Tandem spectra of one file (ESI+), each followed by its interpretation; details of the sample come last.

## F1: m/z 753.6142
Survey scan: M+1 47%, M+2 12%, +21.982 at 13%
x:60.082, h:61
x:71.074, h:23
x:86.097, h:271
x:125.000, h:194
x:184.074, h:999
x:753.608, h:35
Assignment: By mass alone: 86.097 C5H12N+, 60.082 C3H10N+. It comes off at 330 s. CE 40.

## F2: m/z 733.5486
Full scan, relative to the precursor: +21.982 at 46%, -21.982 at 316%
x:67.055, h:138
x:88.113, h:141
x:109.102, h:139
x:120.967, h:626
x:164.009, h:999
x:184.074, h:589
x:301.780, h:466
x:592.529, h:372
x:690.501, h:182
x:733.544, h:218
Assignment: Tentative composition C39H78N2O8P+. Another ion of the same compound would help confirm this. It comes off at 331 s. CE 40.

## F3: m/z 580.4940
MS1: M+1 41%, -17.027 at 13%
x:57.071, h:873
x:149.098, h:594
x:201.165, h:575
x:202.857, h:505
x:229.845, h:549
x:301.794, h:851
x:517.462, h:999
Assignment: Tentative composition C35H66NO5+. Some main peaks are unassigned, so the spectrum may be mixed. It comes off at 331 s. CE 40.

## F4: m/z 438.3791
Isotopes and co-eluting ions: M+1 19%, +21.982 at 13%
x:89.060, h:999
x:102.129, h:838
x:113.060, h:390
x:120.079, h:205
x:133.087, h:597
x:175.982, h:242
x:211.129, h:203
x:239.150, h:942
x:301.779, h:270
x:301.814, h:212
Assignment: Tentative composition C23H52NO6+. Class: Organooxygen compounds. Confidence 0.75. It comes off at 331 s. CE 40.
Annotated peaks: m/z 239.150 C10H23O6+; m/z 113.060 C6H9O2+

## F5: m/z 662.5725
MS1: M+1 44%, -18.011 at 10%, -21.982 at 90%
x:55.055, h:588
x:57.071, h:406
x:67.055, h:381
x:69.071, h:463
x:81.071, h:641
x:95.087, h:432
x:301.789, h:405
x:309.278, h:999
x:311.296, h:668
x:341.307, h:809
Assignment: Composition C41H76NO5+; not identified further. Class: Glycerolipids. Confidence 0.94. It comes off at 332 s. CE 40.
Annotated peaks: m/z 341.307 C21H41O3+; m/z 311.296 C20H39O2+; m/z 95.087 C7H11+; m/z 81.071 C6H9+; m/z 69.071 C5H9+; m/z 67.055 C5H7+; m/z 57.071 C4H9+; m/z 55.055 C4H7+

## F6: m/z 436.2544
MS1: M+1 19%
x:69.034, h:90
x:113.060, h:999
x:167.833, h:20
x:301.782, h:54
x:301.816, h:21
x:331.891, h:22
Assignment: Tentatively C=C(C)C(=O)OCCOCCOCCOCCOCCOCCOC(=O)C(=C)C (C20H34O9, [M+NH4]+). Class: Carboxylic acids and derivatives. Confidence 0.67. It comes off at 332 s. CE 40.
Annotated peaks: m/z 113.060 C6H9O2+; m/z 69.034 C4H5O+
Possible structures for C20H34O9 [M+NH4]+ (probability): C=C(C)C(=O)OCCOCCOCCOCCOCCOCCOC(=O)C(=C)C: 0.67; other: 0.33

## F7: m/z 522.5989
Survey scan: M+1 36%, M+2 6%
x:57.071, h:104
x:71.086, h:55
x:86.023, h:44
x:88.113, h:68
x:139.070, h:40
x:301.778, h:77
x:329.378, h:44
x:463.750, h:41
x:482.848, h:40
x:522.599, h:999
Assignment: [M+H]+ of C36H75N; a weak lead is N,N-Didodecyl-1-dodecanamine, CCCCCCCCCCCCN(CCCCCCCCCCCC)CCCCCCCCCCCC or something close to it. It comes off at 332 s. CE 40.

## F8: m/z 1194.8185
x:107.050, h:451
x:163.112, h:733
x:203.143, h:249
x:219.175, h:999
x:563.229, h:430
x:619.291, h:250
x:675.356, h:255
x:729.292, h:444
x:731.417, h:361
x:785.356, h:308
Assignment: Tentative composition C73H112NO12+. It comes off at 332 s. CE 40.

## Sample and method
Mass spectrometer: Thermo Q Exactive HF hybrid Orbitrap
Run type: blank
Title: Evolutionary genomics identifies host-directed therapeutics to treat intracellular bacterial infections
